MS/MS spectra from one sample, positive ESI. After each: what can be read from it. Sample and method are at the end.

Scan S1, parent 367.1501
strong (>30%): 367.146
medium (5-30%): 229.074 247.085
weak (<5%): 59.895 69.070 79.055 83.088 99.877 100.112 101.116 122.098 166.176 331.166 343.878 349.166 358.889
By mass alone: 100.112 C6H14N+, 79.055 C6H7+, 69.070 C5H9+. Formula candidates: C17H23N2O7+ 0.20. tR 2.5 min.

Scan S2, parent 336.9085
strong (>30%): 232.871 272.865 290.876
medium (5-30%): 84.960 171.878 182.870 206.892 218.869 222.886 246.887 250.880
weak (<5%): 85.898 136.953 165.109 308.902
Likely inorganic or metal-containing ion. tR 8.4 min.

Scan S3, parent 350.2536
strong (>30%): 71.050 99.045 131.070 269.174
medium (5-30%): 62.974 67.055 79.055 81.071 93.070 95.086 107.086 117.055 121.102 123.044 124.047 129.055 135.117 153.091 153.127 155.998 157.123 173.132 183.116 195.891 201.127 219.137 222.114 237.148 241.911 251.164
Tentative composition C17H36NO6+. tR 1.4 min.
Peak assignments: 67.055 = C5H7+; 71.050 = C4H7O+; 79.055 = C6H7+; 81.071 = C6H9+; 93.070 = C7H9+; 95.086 = C7H11+; 99.045 = C5H7O2+; 107.086 = C8H11+; 117.055 = C5H9O3+; 121.102 = C9H13+; 123.044 = C7H7O2+; 129.055 = C6H9O3+; 131.070 = C6H11O3+; 135.117 = C10H15+; 153.091 = C9H13O2+; 153.127 = C10H17O+; 157.123 = C9H17O2+; 173.132 = C13H17+; 237.148 = C14H21O3+; 251.164 = C15H23O3+

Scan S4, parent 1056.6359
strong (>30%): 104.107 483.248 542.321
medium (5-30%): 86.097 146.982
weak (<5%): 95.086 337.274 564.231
By mass alone: 104.107 C5H14NO+, 86.097 C5H12N+. Commonly read as 104.107 (choline), 86.097 (leucine or isoleucine immonium), though other structures fit. tR 4.5 min.

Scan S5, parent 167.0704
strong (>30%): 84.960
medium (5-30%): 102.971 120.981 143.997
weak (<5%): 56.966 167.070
Tentative composition C9H11O3+. May be an in-source fragment. Some main peaks are unassigned, so the spectrum may be mixed. tR 1.4 min.

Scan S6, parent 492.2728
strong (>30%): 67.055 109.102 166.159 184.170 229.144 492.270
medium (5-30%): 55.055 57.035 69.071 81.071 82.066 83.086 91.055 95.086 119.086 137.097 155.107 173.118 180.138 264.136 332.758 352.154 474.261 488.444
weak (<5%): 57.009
By mass alone: 173.118 C9H17O3+, 166.159 C11H20N+, 155.107 C9H15O2+, 137.097 C9H13O+, 119.086 C9H11+, 109.102 C8H13+, 95.086 C7H11+, 91.055 C7H7+, 83.086 C6H11+, 82.066 C5H8N+, 81.071 C6H9+. tR 4.2 min.

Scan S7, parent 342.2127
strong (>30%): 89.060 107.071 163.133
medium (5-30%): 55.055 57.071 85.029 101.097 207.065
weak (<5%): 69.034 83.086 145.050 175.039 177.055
[M+NH4]+ of C14H28O8; probably CCCCOCCOCCOC1OC(CO)C(O)C(O)C1O or a near isomer. Class: Organooxygen compounds. tR 1.4 min.
Peak assignments: 55.055 = C4H7+; 57.071 = C4H9+; 85.029 = C4H5O2+; 89.060 = C4H9O2+; 101.097 = C6H13O+; 107.071 = C4H11O3+; 163.133 = C8H19O3+; 177.055 = C10H9O3+
Candidates for C14H28O8 [M+NH4]+, with the chance of each: 73% CCCCOCCOCCOC1OC(CO)C(O)C(O)C1O; 27% other

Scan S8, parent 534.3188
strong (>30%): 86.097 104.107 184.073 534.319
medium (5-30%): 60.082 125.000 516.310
Probably PC 18:2, C26H48NO8P, as [M+H]+. tR 4.2 min.
Peak assignments: 60.082 = C3H10N+; 86.097 = C5H12N+; 104.107 = C5H14NO+; 125.000 = C2H6O4P+; 184.073 = C5H15NO4P+; 516.310 = C26H47NO7P+; 534.319 = precursor

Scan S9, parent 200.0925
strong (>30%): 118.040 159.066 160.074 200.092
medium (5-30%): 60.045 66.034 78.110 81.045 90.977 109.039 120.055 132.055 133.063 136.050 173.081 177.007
Composition C10H10N5+; not identified further. A better scan would help confirm this. tR 7.3 min.
Peak assignments: 66.034 = C4H4N+; 81.045 = C4H5N2+; 118.040 = C6H4N3+; 120.055 = C6H6N3+; 132.055 = C7H6N3+; 133.063 = C7H7N3+•; 160.074 = C8H8N4+•; 200.092 = precursor

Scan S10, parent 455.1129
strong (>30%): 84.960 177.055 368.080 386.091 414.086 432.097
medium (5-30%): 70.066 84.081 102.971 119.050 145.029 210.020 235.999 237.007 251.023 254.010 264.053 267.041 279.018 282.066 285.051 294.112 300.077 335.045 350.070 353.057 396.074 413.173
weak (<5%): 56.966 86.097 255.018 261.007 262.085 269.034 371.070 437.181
By mass alone: 84.081 C5H10N+, 70.066 C4H8N+. tR 1.5 min.

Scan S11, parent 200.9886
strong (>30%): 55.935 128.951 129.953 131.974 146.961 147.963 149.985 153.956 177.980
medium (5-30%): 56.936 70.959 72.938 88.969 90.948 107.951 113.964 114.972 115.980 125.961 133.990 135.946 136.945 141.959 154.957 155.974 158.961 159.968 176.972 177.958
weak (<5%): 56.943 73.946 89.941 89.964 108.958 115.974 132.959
Likely inorganic or metal-containing ion. tR 8.5 min.

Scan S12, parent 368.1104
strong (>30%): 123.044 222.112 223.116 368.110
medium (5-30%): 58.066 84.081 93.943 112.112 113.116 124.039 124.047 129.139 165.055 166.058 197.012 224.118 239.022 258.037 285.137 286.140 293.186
By mass alone: 129.139 C7H17N2+, 124.039 C6H6NO2+, 123.044 C7H7O2+, 112.112 C7H14N+, 84.081 C5H10N+, 58.066 C3H8N+. tR 1.4 min.

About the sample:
Organism: Solanum tuberosum
Mass spectrometer: Orbitrap
Run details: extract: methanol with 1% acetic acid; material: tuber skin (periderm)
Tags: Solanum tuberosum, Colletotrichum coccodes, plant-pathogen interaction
